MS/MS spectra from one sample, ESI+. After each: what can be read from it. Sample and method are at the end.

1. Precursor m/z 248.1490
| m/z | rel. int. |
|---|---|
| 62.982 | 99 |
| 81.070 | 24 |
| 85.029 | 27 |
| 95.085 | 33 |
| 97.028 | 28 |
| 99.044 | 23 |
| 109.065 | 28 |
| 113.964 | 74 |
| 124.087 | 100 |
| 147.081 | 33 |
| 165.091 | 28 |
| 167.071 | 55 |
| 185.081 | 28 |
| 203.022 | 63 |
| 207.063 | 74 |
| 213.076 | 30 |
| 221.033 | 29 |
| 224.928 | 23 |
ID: Tentative composition C11H22NO5+. This ion alone may not settle the call. Eluted at 0.8 min.
Annotated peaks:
  81.070 = C6H9+ (loss of C5H13NO5)
  85.029 = C4H5O2+ (loss of C7H17NO3)
  95.085 = C7H11+ (loss of C4H11NO5)
  97.028 = C5H5O2+ (loss of C6H17NO3)
  99.044 = C5H7O2+ (loss of C6H15NO3)
  109.065 = C7H9O+ (loss of C4H13NO4)
  147.081 = C10H11O+ (loss of CH11NO4)
  165.091 = C10H13O2+ (loss of CH9NO3)
  167.071 = C9H11O3+ (loss of C2H11NO2)
  185.081 = C9H13O4+ (loss of C2H9NO)

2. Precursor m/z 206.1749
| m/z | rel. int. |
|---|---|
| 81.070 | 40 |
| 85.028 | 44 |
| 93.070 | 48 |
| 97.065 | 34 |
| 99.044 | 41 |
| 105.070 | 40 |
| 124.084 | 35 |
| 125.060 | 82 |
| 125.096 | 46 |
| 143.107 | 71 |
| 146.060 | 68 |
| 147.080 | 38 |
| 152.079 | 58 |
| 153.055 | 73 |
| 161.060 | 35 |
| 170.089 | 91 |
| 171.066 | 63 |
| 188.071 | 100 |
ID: Tentative composition C10H24NO3+. A better scan would help confirm this. Some main peaks are unassigned, so the spectrum may be mixed. Eluted at 0.9 min.

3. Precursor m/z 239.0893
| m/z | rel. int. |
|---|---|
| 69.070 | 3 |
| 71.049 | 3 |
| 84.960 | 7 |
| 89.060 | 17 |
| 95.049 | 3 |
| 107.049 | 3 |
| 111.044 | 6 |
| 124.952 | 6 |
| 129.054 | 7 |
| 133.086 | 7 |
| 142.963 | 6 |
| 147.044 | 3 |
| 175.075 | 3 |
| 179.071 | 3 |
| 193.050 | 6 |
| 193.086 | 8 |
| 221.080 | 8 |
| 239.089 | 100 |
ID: Precursor loses H2O to 221.080, CH2O2 + H2O to 175.075, C5H8O4 to 107.049. Fragments with one fitting formula: 89.060 C4H9O2+, 69.070 C5H9+. Possible markers: 89.060 (polyethylene glycol unit). Eluted at 1.0 min.

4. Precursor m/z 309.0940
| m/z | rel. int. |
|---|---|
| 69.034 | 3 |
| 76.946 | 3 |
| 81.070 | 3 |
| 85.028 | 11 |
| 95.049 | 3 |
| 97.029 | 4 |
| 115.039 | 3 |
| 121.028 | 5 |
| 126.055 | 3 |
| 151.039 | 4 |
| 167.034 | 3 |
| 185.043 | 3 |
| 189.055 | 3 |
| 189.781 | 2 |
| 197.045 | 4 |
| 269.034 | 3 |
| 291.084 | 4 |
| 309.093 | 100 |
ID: Precursor loses H2O to 291.084. Fragments with one fitting formula: 115.039 C5H7O3+, 85.028 C4H5O2+, 81.070 C6H9+. Eluted at 0.9 min.

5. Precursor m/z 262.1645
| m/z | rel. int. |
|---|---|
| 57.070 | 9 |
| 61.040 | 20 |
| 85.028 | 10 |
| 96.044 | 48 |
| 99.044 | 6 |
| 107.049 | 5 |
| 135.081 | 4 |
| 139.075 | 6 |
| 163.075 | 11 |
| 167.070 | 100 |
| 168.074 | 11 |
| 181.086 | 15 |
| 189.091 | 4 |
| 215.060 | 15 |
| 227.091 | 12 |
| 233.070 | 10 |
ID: Tentative composition C12H24NO5+. The call may need more than this one scan. Eluted at 0.8 min.
Annotated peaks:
  57.070 = C4H9+
  85.028 = C4H5O2+ (loss of C8H19NO3)
  99.044 = C5H7O2+ (loss of C7H17NO3)
  107.049 = C7H7O+ (loss of C5H17NO4)
  135.081 = C9H11O+ (loss of C3H13NO4)
  139.075 = C8H11O2+ (loss of C4H13NO3)
  163.075 = C10H11O2+ (loss of C2H13NO3)
  167.070 = C9H11O3+ (loss of C3H13NO2)
  181.086 = C10H13O3+ (loss of C2H11NO2)

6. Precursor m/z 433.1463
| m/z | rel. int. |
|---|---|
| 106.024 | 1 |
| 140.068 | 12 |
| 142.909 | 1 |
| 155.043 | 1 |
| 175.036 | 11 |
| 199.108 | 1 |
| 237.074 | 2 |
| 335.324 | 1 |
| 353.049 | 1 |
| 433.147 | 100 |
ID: Composition C20H26NaO9+; not identified further. This ion alone may not settle the call. Eluted at 1.0 min.

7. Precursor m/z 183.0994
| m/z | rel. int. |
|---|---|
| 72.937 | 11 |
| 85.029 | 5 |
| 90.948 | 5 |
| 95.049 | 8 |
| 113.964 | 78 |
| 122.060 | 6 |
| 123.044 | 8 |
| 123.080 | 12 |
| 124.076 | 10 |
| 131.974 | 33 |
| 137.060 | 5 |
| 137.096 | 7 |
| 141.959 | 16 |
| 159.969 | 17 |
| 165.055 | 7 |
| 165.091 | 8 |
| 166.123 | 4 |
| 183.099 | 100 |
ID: Tentative composition C6H11N6O+. The call may need more than this one scan. Some main peaks are unassigned, so the spectrum may be mixed. Eluted at 0.9 min.

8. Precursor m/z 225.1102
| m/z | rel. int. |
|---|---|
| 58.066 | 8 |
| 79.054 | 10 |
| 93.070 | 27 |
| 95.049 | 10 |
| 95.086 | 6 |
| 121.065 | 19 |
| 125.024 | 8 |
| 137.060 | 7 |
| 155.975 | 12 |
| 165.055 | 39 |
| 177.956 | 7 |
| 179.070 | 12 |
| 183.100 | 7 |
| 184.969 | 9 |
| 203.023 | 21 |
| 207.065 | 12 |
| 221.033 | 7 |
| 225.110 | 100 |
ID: Ion C10H18NaO4+, likely [M+Na]+ of C10H18O4; structure open. Eluted at 0.9 min.

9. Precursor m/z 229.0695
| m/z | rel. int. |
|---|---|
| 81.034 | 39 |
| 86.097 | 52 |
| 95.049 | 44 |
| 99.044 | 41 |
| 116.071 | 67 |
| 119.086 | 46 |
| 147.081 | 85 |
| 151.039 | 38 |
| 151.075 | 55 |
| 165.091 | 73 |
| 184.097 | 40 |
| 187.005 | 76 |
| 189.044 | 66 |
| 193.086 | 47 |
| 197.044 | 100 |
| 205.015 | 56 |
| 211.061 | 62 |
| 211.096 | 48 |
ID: Precursor loses H2O to 211.061, CH4O to 197.044. Eluted at 0.9 min.

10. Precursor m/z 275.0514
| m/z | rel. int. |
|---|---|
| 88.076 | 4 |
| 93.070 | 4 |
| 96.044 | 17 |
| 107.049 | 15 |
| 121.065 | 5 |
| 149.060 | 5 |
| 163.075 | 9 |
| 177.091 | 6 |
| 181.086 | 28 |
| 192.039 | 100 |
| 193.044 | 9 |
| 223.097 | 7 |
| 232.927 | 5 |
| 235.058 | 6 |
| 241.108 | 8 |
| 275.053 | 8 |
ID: Ranked ion formulas (unconfirmed): C10H15N2O3S2+ 0.13. Eluted at 1.0 min.

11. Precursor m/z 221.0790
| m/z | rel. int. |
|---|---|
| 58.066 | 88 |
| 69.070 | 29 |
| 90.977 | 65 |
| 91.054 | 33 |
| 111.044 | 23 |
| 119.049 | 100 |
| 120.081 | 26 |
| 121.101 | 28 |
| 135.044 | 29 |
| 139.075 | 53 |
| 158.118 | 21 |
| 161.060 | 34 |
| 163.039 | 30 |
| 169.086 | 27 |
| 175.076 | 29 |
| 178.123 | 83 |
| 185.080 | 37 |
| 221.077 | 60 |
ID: Fragments with one fitting formula: 91.054 C7H7+, 69.070 C5H9+, 58.066 C3H8N+. Possible markers: 91.054 (benzyl or tropylium). Eluted at 1.0 min.

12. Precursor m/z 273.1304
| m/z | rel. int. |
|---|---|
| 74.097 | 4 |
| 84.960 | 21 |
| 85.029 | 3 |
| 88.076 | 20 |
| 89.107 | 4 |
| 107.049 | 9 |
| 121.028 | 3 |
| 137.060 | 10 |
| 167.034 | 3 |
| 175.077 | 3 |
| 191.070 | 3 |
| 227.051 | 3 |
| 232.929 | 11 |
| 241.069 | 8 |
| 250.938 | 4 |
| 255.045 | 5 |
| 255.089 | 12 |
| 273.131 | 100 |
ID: Fragments with one fitting formula: 89.107 C4H13N2+, 88.076 C4H10NO+, 74.097 C4H12N+. Eluted at 0.8 min.

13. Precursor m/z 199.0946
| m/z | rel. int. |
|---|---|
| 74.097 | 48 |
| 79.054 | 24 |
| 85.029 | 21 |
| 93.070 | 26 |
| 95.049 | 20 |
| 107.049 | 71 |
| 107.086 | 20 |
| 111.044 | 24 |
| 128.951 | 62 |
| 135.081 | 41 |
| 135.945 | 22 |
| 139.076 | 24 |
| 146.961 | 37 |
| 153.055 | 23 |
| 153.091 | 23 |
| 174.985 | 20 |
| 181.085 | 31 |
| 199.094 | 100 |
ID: Precursor loses H2O to 181.085. Fragments with one fitting formula: 107.086 C8H11+. Eluted at 0.8 min.

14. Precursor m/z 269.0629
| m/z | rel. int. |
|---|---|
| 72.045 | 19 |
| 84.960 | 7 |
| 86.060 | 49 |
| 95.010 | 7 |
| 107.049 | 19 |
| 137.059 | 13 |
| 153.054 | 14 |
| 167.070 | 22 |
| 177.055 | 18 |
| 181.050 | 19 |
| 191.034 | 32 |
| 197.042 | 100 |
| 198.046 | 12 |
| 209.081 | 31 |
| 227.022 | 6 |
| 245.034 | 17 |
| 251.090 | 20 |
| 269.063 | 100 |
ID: Ion C10H14NaO7+, likely [M+Na]+ of C10H14O7; structure open. Eluted at 0.9 min.
Annotated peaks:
  95.010 = C3H4NaO2+ (loss of C7H10O5)
  107.049 = C7H7O+ (loss of C3H7NaO6)
  137.059 = C8H9O2+ (loss of C2H5NaO5)
  153.054 = C8H9O3+ (loss of C2H5NaO4)
  167.070 = C9H11O3+ (loss of CH3NaO4)
  177.055 = C10H9O3+ (loss of H5NaO4)
  181.050 = C9H9O4+ (loss of CH5NaO3)
  191.034 = C10H7O4+ (loss of H7NaO3)
  197.042 = C7H10NaO5+ (loss of C3H4O2)
  269.063 = C10H14NaO7+ precursor

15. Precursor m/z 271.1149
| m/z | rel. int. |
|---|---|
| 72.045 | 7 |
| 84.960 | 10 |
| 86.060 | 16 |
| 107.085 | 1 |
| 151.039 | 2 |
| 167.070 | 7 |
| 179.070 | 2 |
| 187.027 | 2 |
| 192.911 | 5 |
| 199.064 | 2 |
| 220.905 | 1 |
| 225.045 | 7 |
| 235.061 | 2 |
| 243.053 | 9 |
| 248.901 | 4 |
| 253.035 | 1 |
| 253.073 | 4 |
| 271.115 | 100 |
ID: Reads as inorganic or metal-containing ion. A better scan would help confirm this. Eluted at 0.9 min.

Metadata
Organism: Mus musculus
Mass spectrometer: Q Exactive
Preparation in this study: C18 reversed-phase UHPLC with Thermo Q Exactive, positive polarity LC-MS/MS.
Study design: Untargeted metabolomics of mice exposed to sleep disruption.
Strain: C57BL/6N
Method: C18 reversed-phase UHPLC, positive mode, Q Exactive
Treatment: sleep disruption (group not specified)
Data set: ONR MouseStudy
MassIVE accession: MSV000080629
